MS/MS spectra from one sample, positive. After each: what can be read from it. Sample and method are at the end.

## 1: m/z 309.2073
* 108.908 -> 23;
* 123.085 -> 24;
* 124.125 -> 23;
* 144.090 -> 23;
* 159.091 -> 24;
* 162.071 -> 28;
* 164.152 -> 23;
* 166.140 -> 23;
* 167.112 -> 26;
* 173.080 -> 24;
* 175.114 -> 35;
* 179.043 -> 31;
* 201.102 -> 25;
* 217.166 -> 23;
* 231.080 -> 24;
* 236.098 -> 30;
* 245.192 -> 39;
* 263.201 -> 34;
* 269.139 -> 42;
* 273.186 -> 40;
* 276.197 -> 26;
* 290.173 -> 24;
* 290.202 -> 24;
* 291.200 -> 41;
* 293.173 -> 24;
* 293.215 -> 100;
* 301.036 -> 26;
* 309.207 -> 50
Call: Tentative composition C18H29O4+. Much of the strong signal is not assigned to this ion. tR 4.8 min.

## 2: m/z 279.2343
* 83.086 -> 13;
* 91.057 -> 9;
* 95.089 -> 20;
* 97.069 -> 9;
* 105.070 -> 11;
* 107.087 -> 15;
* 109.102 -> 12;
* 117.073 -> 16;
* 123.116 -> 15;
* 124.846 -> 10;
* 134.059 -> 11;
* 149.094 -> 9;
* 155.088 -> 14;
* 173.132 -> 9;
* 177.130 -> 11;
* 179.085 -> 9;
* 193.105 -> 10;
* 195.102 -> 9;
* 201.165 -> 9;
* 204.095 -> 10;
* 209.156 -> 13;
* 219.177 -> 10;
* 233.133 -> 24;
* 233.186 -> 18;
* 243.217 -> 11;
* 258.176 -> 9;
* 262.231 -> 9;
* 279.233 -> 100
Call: Tentative composition C18H31O2+. tR 4.9 min.

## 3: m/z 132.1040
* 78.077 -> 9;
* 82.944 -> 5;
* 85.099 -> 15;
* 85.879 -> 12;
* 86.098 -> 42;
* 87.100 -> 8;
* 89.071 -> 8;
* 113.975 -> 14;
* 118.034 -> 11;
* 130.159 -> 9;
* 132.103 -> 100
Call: Tentative composition C6H14NO2+. This scan alone may not settle the call. tR 4.9 min.

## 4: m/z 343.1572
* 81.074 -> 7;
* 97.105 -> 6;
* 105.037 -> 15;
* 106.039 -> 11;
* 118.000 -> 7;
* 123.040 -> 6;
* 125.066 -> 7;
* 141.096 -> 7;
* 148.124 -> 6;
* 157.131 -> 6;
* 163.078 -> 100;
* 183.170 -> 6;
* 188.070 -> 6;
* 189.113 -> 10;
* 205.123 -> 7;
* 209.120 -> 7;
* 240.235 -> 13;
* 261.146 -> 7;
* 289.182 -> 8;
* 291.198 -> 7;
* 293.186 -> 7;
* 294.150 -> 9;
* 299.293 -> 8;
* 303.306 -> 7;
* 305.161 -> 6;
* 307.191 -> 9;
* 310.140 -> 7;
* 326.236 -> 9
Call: Tentatively Di(propylene glycol) dibenzoate, CC(COCC(C)OC(=O)c1ccccc1)OC(=O)c1ccccc1 or a related isomer (C20H22O5, [M+H]+). tR 4.9 min.
Possible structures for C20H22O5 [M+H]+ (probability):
- 43% Di(propylene glycol) dibenzoate, CC(COCC(C)OC(=O)c1ccccc1)OC(=O)c1ccccc1
- 57% other
Annotated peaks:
- 163.078 C10H11O2+
- 189.113 C9H17O4+
- 205.123 C13H17O2+
- 209.120 C12H17O3+

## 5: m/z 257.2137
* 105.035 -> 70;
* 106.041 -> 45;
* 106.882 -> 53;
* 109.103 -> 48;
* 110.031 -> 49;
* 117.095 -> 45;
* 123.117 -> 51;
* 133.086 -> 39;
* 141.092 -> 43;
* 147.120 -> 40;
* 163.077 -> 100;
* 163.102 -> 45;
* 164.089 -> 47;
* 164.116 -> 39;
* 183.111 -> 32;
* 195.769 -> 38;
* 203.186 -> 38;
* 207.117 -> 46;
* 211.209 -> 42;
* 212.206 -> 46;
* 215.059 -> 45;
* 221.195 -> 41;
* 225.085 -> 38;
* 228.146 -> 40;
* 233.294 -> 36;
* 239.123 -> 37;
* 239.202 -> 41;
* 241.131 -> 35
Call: Tentative composition C15H29O3+. Much of the strong signal is not assigned to this ion. tR 4.9 min.

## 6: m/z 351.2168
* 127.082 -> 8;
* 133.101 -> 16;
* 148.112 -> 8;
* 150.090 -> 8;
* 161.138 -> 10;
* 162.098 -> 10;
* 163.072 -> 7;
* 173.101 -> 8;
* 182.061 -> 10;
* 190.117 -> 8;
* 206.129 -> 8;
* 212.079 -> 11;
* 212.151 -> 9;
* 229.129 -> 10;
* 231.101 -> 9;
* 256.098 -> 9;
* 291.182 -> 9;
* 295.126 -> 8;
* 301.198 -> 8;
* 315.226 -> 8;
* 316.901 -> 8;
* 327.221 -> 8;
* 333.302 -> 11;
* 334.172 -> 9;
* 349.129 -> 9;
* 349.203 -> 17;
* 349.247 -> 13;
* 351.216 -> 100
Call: Tentative composition C18H32NaO5+. This ion alone may not settle the call. tR 4.9 min.

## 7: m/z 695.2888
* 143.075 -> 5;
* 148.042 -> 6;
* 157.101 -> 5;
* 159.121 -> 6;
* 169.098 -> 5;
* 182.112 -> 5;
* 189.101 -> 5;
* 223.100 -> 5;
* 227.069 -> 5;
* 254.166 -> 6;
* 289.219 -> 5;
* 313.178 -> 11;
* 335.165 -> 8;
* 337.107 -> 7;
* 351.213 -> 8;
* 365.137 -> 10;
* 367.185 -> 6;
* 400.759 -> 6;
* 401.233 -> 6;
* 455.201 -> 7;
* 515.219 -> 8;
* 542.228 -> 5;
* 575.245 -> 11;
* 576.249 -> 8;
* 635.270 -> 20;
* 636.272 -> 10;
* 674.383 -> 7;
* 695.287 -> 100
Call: Tentative composition C32H48NaO15+. This spectrum alone may not be enough to confirm it. tR 5.0 min.
Annotated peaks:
- 223.100 C12H15O4+
- 227.069 C12H12NaO3+
- 313.178 C18H26NaO3+
- 575.245 C28H40NaO11+
- 635.270 C30H44NaO13+ (C2H4O2 lost)
- 695.287 C32H48NaO15+ precursor

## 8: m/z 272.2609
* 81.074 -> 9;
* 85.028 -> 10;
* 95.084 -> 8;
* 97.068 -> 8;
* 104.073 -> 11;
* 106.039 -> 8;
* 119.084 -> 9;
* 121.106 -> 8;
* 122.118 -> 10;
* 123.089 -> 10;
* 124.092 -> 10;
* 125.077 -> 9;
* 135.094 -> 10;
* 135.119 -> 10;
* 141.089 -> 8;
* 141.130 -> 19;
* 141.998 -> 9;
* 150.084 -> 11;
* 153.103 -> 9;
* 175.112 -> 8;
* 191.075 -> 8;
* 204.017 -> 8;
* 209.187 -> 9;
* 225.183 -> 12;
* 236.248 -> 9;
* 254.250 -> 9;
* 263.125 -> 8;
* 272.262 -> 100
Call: Tentative composition C16H34NO2+. tR 5.0 min.

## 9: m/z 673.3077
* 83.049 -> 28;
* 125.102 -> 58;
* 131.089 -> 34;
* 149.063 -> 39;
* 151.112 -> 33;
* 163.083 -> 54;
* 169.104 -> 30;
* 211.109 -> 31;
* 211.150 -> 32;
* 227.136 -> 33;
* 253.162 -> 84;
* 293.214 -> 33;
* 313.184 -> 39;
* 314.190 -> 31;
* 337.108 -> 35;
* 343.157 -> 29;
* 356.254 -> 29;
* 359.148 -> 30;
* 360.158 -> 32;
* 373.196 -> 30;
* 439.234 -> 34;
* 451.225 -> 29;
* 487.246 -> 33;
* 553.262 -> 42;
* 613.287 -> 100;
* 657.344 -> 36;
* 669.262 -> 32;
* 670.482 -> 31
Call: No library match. No formula scored well. Neutral losses: C2H4O2 to 613.287. tR 5.0 min.

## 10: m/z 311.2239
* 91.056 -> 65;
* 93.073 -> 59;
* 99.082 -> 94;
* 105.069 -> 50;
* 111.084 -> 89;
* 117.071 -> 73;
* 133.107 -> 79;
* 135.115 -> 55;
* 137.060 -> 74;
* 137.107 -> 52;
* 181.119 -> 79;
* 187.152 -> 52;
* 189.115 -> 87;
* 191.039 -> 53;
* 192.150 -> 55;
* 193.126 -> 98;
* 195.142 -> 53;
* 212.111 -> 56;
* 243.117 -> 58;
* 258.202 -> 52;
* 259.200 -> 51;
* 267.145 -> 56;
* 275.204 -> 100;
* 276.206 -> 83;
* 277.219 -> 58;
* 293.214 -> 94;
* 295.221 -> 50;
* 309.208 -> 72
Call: Tentative composition C18H31O4+. Much of the strong signal is not assigned to this ion. tR 5.0 min.

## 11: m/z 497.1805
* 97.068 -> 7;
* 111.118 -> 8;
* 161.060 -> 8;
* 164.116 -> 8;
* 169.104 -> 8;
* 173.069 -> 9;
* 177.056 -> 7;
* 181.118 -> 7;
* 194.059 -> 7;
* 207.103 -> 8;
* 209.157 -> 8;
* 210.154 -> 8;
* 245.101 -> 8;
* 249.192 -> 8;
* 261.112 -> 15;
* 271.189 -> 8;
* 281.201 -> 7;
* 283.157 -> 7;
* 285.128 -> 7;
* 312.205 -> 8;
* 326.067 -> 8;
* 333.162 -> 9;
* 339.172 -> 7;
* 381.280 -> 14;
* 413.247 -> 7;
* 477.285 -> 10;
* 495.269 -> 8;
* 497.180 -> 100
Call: Tentative composition C25H30NaO9+. This ion alone may not settle the call. tR 5.0 min.

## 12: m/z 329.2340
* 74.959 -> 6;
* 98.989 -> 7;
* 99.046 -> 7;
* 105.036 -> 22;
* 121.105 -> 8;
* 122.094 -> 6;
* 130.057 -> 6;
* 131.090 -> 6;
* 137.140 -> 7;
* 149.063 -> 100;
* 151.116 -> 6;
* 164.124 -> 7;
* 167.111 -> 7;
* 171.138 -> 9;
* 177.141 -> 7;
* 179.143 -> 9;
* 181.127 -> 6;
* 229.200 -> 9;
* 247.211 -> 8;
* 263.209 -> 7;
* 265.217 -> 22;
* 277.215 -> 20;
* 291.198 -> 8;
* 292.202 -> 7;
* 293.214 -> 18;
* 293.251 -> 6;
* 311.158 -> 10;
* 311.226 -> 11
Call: Tentative composition C18H33O5+. tR 5.0 min.
Annotated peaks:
- 99.046 C5H7O2+
- 105.036 C7H5O+
- 149.063 C9H9O2+
- 171.138 C10H19O2+
- 179.143 C12H19O+
- 265.217 C17H29O2+ (CH2O2 + H2O lost)
- 293.214 C18H29O3+ (2 H2O lost)
- 311.226 C18H31O4+ (H2O lost)

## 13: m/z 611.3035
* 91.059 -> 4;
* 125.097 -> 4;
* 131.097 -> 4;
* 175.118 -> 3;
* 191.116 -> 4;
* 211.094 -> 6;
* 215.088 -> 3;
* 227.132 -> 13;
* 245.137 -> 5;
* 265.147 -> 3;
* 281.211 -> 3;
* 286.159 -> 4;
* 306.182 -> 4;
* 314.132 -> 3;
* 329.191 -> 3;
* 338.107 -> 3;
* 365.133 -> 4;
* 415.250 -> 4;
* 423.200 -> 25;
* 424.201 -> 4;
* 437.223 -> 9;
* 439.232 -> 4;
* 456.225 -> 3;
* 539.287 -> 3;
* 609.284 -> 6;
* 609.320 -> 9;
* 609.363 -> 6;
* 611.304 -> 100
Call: Tentative composition C29H48NaO12+. tR 5.1 min.
Annotated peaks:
- 125.097 C8H13O+
- 211.094 C9H16NaO4+
- 215.088 C17H11+
- 265.147 C15H21O4+
- 415.250 C23H36NaO5+
- 423.200 C20H32NaO8+
- 437.223 C23H33O8+
- 439.232 C21H36NaO8+
- 611.304 C29H48NaO12+ precursor

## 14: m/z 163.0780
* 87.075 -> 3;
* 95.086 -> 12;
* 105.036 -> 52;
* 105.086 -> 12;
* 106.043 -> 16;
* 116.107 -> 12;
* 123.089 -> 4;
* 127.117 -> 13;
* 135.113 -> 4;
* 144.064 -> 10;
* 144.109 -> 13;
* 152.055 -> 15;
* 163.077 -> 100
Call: Ion formula C10H11O2+; adduct and structure open. This scan alone may not settle the call. tR 5.1 min.
Possible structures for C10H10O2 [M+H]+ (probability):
- 40% Benzoylacetone, CC(=O)CC(=O)c1ccccc1
- 11% Allyl benzoate, C=CCOC(=O)c1ccccc1
- 49% other
Annotated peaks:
- 105.036 C7H5O+ (C3H6O lost)
- 163.077 C10H11O2+ precursor

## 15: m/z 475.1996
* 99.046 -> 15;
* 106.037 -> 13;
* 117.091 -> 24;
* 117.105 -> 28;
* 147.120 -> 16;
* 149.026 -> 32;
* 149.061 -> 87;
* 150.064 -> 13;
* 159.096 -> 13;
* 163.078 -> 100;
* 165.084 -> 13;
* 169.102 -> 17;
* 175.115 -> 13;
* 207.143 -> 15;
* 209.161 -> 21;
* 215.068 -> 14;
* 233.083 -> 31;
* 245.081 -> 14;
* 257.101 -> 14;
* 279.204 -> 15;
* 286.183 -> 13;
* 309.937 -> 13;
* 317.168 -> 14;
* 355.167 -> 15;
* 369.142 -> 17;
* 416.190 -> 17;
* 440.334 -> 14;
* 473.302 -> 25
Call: Tentative composition C25H31O9+. This scan alone may not settle the call. tR 5.2 min.

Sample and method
Organism or sample type: Homo sapiens
Instrument: maXis
Preparation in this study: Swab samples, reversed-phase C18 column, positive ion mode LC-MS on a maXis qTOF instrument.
Method: C18 column, positive mode, maXis
Material: skin swab, hand
Data set: Surferbiome Morocco
Keywords: surferbiome, americangut
